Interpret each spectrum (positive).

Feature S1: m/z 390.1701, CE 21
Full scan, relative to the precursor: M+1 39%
58.8982:14.9
92.1138:17.1
167.0341:16.6 = C8H7O4+
203.0855:100.0 = C16H11+
268.0967:18.9 = C16H14NO3+
371.7056:18.3
390.1700:65.3 = precursor
Annotation: Tentative composition C24H24NO4+. This scan alone may not settle the call. Retention time: 168 s.
Candidates for C24H23NO4 [M+H]+, with the chance of each: CCN(CCc1ccccc1)c1ccc(C(=O)c2ccccc2C(=O)O)c(O)c1: 0.23 | none of these: 0.77

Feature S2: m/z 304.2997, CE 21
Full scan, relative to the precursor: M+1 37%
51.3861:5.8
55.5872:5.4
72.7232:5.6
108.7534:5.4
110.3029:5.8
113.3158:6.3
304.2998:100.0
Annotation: Tentative composition C21H38N+. This scan alone may not settle the call. Retention time: 189 s.

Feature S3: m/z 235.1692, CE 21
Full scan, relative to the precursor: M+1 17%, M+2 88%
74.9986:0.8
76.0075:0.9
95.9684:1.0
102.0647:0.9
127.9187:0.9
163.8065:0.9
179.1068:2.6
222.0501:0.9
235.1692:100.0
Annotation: Tentative composition C15H23O2+. Retention time: 168 s.

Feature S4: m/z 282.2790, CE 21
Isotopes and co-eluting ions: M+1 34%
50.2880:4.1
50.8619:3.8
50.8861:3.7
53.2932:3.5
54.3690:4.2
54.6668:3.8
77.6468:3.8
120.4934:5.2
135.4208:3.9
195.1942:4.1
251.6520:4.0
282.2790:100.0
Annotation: Tentative composition C18H36NO+. This scan alone may not settle the call. Retention time: 193 s.

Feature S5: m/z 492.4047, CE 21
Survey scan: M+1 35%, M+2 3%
102.1276:100.0 = C6H16N+
145.8266:9.5
166.9186:10.3
184.0735:21.6 = C9H12O4+•
203.0861:14.9
213.1991:10.1
274.1384:9.2
282.1464:10.4
299.2863:9.7
317.3894:10.5
492.4064:13.6 = precursor
Annotation: Tentative composition C30H54NO4+. This scan alone may not settle the call. Retention time: 178 s.

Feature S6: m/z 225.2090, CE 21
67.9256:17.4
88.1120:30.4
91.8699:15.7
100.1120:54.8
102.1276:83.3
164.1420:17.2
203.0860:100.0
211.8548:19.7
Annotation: Unknown. The spectrum may be mixed. Retention time: 204 s.

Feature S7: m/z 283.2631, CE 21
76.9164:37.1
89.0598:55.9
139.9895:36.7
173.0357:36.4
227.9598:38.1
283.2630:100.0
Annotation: Ion formula C18H35O2+; adduct and structure open. Another ion of the same compound would help confirm this. The spectrum may be mixed. Retention time: 175 s.

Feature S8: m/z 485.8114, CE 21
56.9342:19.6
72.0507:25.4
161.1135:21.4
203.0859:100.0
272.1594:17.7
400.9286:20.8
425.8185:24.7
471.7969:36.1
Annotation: Reads as inorganic or metal-containing ion. This scan alone may not settle the call. Retention time: 189 s.

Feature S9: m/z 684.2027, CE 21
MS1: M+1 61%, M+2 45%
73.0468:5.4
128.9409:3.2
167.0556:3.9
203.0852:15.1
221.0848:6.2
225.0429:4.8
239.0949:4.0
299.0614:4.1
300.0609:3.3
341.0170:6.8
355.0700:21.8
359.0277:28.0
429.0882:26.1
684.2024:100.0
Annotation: Reads as siloxane background ion. Retention time: 173 s.

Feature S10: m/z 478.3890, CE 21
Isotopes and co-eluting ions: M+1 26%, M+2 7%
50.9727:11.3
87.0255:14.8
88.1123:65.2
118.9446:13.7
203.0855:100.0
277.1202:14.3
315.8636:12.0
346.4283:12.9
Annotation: Tentative composition C29H52NO4+. Retention time: 169 s.

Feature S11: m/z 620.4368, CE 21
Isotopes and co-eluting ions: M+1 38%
89.0597:16.0 = C4H9O2+
94.0998:12.8
102.0915:14.4
133.0863:12.7 = C6H13O3+
203.0850:78.1 = C16H11+
226.0663:10.4
507.8742:13.4
620.4363:100.0 = precursor
Annotation: Tentative composition C32H62NO10+. This scan alone may not settle the call. Retention time: 201 s.
Candidates for C32H58O10 [M+NH4]+, with the chance of each: CCCCCCCCc1ccc(OCCOCCOCCOCCOCCOCCOCCOCCOCCO)cc1: 0.26 | none of these: 0.74

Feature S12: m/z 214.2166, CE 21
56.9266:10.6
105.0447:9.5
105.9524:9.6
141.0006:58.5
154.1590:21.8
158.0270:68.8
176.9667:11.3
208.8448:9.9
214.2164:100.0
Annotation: Tentative composition C13H28NO+. The spectrum may be mixed. Retention time: 166 s.

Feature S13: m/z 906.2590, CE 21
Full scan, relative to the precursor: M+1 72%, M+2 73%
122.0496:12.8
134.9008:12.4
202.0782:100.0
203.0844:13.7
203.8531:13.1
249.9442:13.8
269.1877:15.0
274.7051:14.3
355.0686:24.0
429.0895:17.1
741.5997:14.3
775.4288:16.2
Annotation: Reads as siloxane background ion. This scan alone may not settle the call. Retention time: 179 s.

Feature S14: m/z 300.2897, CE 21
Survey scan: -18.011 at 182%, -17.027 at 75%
146.9827:12.5
171.8804:13.2
194.0093:22.3
282.2795:100.0 = C18H36NO+ (loss of H2O)
300.2898:32.3 = precursor
Annotation: Tentatively the lipid SPB 18:1;O2 (C18H37NO2, [M+H]+). Retention time: 203 s.

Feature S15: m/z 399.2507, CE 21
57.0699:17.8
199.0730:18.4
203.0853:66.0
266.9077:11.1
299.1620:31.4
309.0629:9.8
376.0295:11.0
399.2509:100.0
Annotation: Tentative composition C18H40O7P+. Retention time: 201 s.

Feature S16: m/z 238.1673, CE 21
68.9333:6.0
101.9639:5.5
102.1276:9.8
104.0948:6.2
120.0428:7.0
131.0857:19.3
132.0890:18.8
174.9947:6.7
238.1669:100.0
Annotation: Ion formula C18H21+; adduct and structure open. What was isolated is the M+1 isotope of that ion. Retention time: 180 s.

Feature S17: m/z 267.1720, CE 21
60.9385:6.9
98.9841:100.0 = H4O4P+
102.8607:6.9
127.0601:6.9
155.0470:21.1 = C4H12O4P+
199.8044:6.6
202.0780:49.9
211.1095:21.1 = C8H20O4P+ (loss of C4H8)
241.9594:7.2
267.1725:24.1 = precursor
Annotation: Tentatively Tributyl phosphate, CCCCOP(=O)(OCCCC)OCCCC (C12H27O4P, [M+H]+). Likely class: Organic phosphoric acids and derivatives. Retention time: 191 s.
Candidates for C12H27O4P [M+H]+, with the chance of each: Tributyl phosphate, CCCCOP(=O)(OCCCC)OCCCC: 0.69 | Triisobutyl phosphate, CC(C)COP(=O)(OCC(C)C)OCC(C)C: 0.13 | none of these: 0.18

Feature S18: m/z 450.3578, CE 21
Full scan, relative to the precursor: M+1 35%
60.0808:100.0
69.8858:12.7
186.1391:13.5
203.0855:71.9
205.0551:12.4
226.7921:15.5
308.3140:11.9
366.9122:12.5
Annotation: Tentative composition C27H48NO4+. Retention time: 186 s.

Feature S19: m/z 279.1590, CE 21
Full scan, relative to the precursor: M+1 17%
57.0700:16.4 = C4H9+
65.0909:6.2
80.9480:17.2
149.0234:100.0 = C8H5O3+
167.0339:19.2 = C8H7O4+
202.0777:46.8
203.0819:8.6
279.1581:16.2 = precursor
Annotation: Tentatively MEHP, CCCCC(CC)COC(=O)c1ccccc1C(=O)O (C16H22O4, [M+H]+). Likely class: Benzene and substituted derivatives. Retention time: 199 s.
Candidates for C16H22O4 [M+H]+, with the chance of each: MEHP, CCCCC(CC)COC(=O)c1ccccc1C(=O)O: 0.63 | Octyl hydrogen phthalate, CCCCCCCCOC(=O)c1ccccc1C(=O)O: 0.04 | none of these: 0.33

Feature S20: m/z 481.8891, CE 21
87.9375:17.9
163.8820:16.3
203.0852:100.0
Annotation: Reads as inorganic or metal-containing ion. This scan alone may not settle the call. Retention time: 187 s.

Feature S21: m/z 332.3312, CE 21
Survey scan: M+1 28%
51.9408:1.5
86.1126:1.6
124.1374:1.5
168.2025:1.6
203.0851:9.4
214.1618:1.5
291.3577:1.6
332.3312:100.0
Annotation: Ion formula C23H42N+; adduct and structure open. This scan alone may not settle the call. Retention time: 184 s.

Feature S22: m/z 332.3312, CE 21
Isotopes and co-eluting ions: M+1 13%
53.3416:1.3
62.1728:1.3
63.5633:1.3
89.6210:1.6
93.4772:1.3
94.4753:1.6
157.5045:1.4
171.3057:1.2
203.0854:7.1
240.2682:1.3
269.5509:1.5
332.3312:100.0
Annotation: Tentative composition C23H42N+. Retention time: 202 s.

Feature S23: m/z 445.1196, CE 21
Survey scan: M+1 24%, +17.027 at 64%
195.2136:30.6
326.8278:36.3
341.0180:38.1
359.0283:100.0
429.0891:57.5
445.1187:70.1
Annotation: Reads as siloxane background ion. This scan alone may not settle the call. Retention time: 204 s.

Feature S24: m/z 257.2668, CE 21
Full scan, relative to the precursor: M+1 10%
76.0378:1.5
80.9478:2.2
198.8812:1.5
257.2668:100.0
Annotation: Tentative composition C16H34NO+. What was isolated is the M+1 isotope of that ion. Retention time: 177 s.

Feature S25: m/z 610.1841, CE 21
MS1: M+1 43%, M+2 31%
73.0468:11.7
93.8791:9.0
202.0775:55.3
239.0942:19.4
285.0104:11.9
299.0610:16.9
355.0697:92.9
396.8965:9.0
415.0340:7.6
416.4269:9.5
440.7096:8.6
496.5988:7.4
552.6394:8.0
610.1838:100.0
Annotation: Reads as siloxane background ion. Retention time: 166 s.

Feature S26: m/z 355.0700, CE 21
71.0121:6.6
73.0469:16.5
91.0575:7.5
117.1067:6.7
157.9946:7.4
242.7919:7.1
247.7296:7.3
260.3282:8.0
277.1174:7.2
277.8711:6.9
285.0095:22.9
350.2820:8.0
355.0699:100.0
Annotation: Reads as siloxane background ion. This scan alone may not settle the call. Retention time: 199 s.

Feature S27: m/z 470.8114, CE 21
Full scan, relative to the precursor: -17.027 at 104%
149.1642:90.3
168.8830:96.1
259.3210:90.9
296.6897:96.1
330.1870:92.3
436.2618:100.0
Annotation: Reads as inorganic or metal-containing ion. This scan alone may not settle the call. Retention time: 181 s.

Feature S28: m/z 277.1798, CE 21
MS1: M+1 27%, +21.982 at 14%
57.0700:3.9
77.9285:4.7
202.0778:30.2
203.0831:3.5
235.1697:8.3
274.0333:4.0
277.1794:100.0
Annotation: Ion formula C17H25O3+; adduct and structure open. This scan alone may not settle the call. Retention time: 190 s.

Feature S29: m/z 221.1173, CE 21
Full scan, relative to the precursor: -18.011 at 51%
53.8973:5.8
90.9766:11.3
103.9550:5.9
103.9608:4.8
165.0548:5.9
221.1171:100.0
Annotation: Ion formula C13H17O3+; adduct and structure open. This scan alone may not settle the call. Retention time: 204 s.

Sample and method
Source: Homo sapiens; human cytomegalovirus
MS platform: Thermo Orbitrap Exploris 240
Preparation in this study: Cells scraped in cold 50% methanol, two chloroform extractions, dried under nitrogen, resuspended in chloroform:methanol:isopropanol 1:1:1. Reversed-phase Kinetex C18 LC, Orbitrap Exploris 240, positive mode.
Method: positive mode, reversed phase C18
Strain: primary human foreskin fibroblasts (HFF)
Time: 72 hours post infection
Material: cultured primary fibroblast cells
Dose: 100 ug/mL
Treatment: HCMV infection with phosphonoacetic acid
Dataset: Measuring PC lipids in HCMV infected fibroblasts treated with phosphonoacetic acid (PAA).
